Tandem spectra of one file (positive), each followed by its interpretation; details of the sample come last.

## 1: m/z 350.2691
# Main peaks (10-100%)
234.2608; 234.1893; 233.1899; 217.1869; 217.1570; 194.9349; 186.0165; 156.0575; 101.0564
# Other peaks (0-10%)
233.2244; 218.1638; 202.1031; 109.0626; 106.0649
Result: Best ion formula, uncertain: C21H36NO3+. Confidence 0.81. tR 5.1 min.
Peaks:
- m/z 106.0649 C7H8N+
- m/z 217.1570 C15H21O+ (loss of C6H15NO2)
- m/z 233.1899 C16H25O+ (loss of C5H11NO2)
- m/z 233.2244 C17H29+ (loss of C4H7NO3)

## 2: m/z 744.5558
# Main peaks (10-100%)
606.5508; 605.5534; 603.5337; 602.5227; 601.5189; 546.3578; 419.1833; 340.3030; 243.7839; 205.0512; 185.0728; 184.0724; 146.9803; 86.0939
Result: Best ion formula, uncertain: C41H79NO8P+. Likely class: Glycerophospholipids. Confidence 0.75. tR 7.5 min.
Peaks:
- m/z 184.0724 C5H15NO4P+
- m/z 419.1833 C19H32O8P+
- m/z 546.3578 C28H53NO7P+ (loss of C13H26O)
- m/z 601.5189 C39H69O4+ (loss of C2H10NO4P)
- m/z 602.5227 C35H73NO4P+ (loss of C6H6O4)
- m/z 603.5337 C39H71O4+ (loss of C2H8NO4P)
- m/z 605.5534 C39H73O4+ (loss of C2H6NO4P)

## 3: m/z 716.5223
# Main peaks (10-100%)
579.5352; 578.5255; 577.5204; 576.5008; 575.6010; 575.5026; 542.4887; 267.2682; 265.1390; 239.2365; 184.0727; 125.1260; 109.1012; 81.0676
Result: Best ion formula, uncertain: C39H75NO8P+. Likely class: Glycerophospholipids. Confidence 0.84. tR 7.5 min.
Peaks:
- m/z 109.1012 C8H13+
- m/z 184.0727 C5H15NO4P+
- m/z 239.2365 C16H31O+
- m/z 267.2682 C18H35O+
- m/z 575.5026 C37H67O4+ (loss of C2H8NO4P)
- m/z 577.5204 C37H69O4+ (loss of C2H6NO4P)
- m/z 579.5352 C37H71O4+ (loss of C2H4NO4P)

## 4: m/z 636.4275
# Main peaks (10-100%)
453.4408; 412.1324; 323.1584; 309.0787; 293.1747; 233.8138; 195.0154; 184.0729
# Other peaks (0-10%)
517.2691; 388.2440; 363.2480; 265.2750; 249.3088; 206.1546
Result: Best ion formula, uncertain: C32H63NO9P+. A better scan would help confirm this. Confidence 0.70. tR 7.6 min.
Peaks:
- m/z 184.0729 C5H15NO4P+
- m/z 206.1546 C13H20NO+
- m/z 293.1747 C17H25O4+
- m/z 323.1584 C14H28O6P+
- m/z 388.2440 C16H39NO7P+

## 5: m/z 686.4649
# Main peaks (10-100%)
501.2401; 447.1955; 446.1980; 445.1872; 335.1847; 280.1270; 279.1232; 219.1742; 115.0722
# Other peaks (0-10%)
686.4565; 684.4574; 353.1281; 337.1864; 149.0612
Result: Ion C40H64NO8+, likely [M+NH4]+ of C40H60O8; structure open. Likely class: Benzene and substituted derivatives. A better scan would help confirm this. Confidence 0.83. tR 9.2 min.
Peaks:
- m/z 219.1742 C15H23O+
- m/z 279.1232 C15H19O5+
- m/z 335.1847 C19H27O5+
- m/z 445.1872 C24H29O8+
- m/z 686.4565 C40H64NO8+ (precursor)

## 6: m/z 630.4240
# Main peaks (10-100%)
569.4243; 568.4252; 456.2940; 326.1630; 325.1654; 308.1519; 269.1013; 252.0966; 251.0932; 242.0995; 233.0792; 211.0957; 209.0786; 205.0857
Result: Best ion formula, uncertain: C33H60NO10+. A better scan would help confirm this. Confidence 0.71. tR 9.3 min.
Peaks:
- m/z 205.0857 C12H13O3+
- m/z 209.0786 C11H13O4+
- m/z 211.0957 C11H15O4+
- m/z 233.0792 C13H13O4+
- m/z 269.1013 C13H17O6+
- m/z 325.1654 C17H25O6+
- m/z 456.2940 C24H42NO7+ (loss of C9H18O3)

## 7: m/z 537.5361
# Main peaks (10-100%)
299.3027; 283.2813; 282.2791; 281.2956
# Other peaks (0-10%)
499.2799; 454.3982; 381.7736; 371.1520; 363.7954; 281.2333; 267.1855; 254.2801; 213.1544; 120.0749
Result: Best ion formula, uncertain: C34H69N2O2+. Confidence 0.60. tR 10.5 min.
Peaks:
- m/z 281.2956 C18H37N2+
- m/z 282.2791 C18H36NO+
- m/z 299.3027 C18H39N2O+
Candidates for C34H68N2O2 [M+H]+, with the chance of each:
- 0.20 N-[2-(hexadecanoylamino)ethyl]hexadecanamide, CCCCCCCCCCCCCCCC(=O)NCCNC(=O)CCCCCCCCCCCCCCC
- 0.80 other

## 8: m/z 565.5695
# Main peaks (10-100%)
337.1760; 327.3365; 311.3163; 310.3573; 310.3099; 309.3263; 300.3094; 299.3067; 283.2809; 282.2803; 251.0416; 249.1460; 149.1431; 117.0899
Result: The ion is C36H73N2O2+. A better scan would help confirm this. tR 10.7 min.

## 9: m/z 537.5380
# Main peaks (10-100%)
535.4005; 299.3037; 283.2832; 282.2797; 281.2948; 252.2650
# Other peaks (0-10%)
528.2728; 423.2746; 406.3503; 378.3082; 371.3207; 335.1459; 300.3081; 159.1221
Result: Ion C34H69N2O2+, likely [M+H]+ of C34H68N2O2; structure open. A better scan would help confirm this. Confidence 0.70. tR 10.8 min.
Peaks:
- m/z 281.2948 C18H37N2+
- m/z 282.2797 C18H36NO+
- m/z 299.3037 C18H39N2O+
Candidates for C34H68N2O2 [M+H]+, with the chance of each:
- 0.24 N-[2-(hexadecanoylamino)ethyl]hexadecanamide, CCCCCCCCCCCCCCCC(=O)NCCNC(=O)CCCCCCCCCCCCCCC
- 0.03 2-hexyl-N-[2-(2-hexyldecanoylamino)ethyl]decanamide, CCCCCCCCC(CCCCCC)C(=O)NCCNC(=O)C(CCCCCC)CCCCCCCC
- 0.73 other

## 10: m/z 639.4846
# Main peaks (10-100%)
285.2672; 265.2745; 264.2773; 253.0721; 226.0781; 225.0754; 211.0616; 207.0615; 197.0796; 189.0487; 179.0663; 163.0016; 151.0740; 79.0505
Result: Best ion formula, uncertain: C37H67O8+. This ion alone may not settle the call. tR 11.3 min.

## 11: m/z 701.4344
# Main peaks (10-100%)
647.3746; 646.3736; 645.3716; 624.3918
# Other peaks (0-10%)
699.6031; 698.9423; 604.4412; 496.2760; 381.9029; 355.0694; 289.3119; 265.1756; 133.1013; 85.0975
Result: Precursor loses C4H8 to 645.3716. Fragments with one fitting formula: 133.1013 C10H13+. tR 11.9 min.

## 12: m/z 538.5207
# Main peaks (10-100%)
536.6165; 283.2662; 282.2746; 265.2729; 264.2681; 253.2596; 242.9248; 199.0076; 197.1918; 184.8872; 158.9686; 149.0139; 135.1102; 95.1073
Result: Likely the lipid Cer 34:1;O2 (C34H67NO3, [M+H]+). Some main peaks are unassigned, so the spectrum may be mixed. tR 12.5 min.

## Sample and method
Source given for the study: Homo sapiens
Instrument: maXis
Preparation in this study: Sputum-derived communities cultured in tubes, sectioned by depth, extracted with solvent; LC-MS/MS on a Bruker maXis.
Material: sputum culture section
Study: 3D WinCF Tubes
Keywords: cystic fibrosis
MassIVE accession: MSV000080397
